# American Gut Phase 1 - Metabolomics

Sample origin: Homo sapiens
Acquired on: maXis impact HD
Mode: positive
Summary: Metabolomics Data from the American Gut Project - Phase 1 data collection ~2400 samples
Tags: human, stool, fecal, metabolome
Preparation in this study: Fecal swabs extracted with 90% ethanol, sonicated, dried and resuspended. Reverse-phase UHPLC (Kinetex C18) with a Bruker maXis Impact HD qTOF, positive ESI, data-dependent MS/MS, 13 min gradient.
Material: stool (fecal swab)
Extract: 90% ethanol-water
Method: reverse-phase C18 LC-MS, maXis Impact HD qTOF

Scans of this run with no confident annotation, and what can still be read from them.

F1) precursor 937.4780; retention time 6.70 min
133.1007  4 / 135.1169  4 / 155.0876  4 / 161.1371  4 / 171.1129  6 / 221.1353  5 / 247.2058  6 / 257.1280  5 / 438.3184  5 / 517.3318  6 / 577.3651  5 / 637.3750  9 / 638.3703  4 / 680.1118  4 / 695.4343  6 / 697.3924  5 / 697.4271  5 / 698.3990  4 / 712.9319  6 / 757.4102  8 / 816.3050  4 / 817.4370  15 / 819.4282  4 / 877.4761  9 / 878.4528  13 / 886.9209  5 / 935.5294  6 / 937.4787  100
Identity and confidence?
Tentative composition C46H74NaO18+. A better scan would help confirm this.

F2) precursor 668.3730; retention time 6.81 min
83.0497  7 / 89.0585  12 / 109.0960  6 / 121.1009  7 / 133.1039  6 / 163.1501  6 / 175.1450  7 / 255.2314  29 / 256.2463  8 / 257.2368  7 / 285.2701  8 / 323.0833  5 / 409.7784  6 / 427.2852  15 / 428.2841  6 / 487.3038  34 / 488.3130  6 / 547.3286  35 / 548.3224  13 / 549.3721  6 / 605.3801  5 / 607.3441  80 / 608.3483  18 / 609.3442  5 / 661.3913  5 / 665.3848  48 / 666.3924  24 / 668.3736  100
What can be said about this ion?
By mass alone: 121.1009 C9H13+, 83.0497 C5H7O+. Formula: undetermined. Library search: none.

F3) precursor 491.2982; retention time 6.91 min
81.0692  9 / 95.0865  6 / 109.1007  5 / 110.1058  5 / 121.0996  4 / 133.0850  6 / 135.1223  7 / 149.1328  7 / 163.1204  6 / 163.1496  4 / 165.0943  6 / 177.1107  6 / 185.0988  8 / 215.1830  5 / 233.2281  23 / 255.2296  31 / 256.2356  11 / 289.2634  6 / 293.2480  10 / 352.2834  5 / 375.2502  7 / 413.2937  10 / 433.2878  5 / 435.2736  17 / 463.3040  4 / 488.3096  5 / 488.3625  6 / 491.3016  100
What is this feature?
Losses from the precursor: CO to 463.3040. By mass alone: 149.1328 C11H17+, 109.1007 C8H13+, 81.0692 C6H9+. Formula: undetermined. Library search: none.

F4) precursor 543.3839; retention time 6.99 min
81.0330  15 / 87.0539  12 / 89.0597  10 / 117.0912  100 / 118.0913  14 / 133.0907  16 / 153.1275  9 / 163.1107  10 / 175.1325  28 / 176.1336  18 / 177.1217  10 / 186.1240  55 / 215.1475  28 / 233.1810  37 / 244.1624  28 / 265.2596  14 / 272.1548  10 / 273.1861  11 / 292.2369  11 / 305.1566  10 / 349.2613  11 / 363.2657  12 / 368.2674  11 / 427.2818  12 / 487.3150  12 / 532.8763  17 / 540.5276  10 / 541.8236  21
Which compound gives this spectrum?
By mass alone: 153.1275 C10H17O+, 117.0912 C6H13O2+, 89.0597 C4H9O2+. Formula: undetermined. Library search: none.

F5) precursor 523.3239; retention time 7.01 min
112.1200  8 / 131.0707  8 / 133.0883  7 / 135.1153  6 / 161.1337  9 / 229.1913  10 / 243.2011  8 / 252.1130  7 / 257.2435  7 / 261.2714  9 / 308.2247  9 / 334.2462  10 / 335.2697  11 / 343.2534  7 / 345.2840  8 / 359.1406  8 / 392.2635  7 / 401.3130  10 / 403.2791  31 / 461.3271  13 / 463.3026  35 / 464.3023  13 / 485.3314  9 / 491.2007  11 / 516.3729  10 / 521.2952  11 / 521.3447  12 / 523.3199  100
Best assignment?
Likely formula C27H48O8 ([M+Na]+, ion C27H48NaO8+).

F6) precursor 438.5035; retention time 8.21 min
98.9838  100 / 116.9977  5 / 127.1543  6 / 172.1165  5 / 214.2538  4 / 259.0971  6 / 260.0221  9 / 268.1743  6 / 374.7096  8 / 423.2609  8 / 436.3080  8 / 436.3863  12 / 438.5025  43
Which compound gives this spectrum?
Reads as inorganic or metal-containing ion.

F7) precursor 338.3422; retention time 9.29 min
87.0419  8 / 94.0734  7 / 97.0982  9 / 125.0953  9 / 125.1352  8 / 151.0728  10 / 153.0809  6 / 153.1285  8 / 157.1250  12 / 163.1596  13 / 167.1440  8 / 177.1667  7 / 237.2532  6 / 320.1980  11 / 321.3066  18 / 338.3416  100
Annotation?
Tentative composition C22H44NO+. A better scan would help confirm this.
